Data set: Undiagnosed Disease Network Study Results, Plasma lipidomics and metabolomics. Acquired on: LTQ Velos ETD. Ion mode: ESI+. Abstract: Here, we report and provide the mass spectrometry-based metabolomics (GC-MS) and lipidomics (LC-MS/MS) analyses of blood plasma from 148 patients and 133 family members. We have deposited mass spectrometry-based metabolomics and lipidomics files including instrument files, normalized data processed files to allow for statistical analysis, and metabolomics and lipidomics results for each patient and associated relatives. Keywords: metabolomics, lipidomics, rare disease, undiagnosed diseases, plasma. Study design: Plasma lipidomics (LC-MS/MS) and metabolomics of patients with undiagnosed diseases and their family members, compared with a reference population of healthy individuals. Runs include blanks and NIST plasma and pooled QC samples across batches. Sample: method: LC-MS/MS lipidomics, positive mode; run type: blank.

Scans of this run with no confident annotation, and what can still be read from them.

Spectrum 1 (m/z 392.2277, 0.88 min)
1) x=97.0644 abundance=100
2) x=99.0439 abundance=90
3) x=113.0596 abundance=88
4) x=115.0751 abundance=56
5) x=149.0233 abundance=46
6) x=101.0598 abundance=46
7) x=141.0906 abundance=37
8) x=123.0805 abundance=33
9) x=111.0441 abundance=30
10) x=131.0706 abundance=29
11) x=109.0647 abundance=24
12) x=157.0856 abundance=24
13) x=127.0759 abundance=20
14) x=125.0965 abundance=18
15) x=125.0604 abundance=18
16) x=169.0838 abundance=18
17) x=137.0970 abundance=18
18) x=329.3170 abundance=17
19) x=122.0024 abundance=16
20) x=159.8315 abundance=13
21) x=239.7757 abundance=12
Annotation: Best ion formula, uncertain: C18H34NO8+.
Peak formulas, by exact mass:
- m/z 97.0644 C6H9O+
- m/z 99.0439 C5H7O2+
- m/z 101.0598 C5H9O2+
- m/z 109.0647 C7H9O+
- m/z 111.0441 C6H7O2+
- m/z 113.0596 C6H9O2+
- m/z 115.0751 C6H11O2+
- m/z 123.0805 C8H11O+
- m/z 125.0604 C7H9O2+
- m/z 125.0965 C8H13O+
- m/z 127.0759 C7H11O2+
- m/z 131.0706 C6H11O3+
- m/z 137.0970 C9H13O+
- m/z 141.0906 C8H13O2+
- m/z 149.0233 C8H5O3+
- m/z 157.0856 C8H13O3+

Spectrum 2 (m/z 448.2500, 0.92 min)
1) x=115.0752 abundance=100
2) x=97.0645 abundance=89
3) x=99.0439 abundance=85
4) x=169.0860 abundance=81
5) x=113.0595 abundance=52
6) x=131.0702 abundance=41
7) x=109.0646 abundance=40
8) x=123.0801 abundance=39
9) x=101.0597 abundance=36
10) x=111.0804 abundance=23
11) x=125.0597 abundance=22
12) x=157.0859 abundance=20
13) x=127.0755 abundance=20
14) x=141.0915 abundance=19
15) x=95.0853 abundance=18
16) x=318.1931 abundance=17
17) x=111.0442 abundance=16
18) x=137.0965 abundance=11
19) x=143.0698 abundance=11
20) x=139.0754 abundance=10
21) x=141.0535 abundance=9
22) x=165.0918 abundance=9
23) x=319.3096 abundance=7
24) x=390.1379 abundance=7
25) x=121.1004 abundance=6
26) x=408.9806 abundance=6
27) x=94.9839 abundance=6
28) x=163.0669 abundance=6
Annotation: Fragments with one fitting formula: 169.0860 C9H13O3+, 157.0859 C8H13O3+, 143.0698 C7H11O3+, 141.0915 C8H13O2+, 139.0754 C8H11O2+, 137.0965 C9H13O+, 131.0702 C6H11O3+, 127.0755 C7H11O2+, 125.0597 C7H9O2+, 123.0801 C8H11O+, 115.0752 C6H11O2+, 113.0595 C6H9O2+, 111.0804 C7H11O+, 111.0442 C6H7O2+, 109.0646 C7H9O+, 101.0597 C5H9O2+, 99.0439 C5H7O2+, 97.0645 C6H9O+, 95.0853 C7H11+.

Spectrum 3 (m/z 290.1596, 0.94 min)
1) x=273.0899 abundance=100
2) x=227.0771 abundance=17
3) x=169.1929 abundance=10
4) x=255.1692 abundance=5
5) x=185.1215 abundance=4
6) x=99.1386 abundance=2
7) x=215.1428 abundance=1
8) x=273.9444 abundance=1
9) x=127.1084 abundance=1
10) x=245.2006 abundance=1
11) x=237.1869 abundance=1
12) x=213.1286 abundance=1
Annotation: Composition C13H24NO6+; not identified further. A better scan would help confirm this. Some main peaks are unassigned, so the spectrum may be mixed.
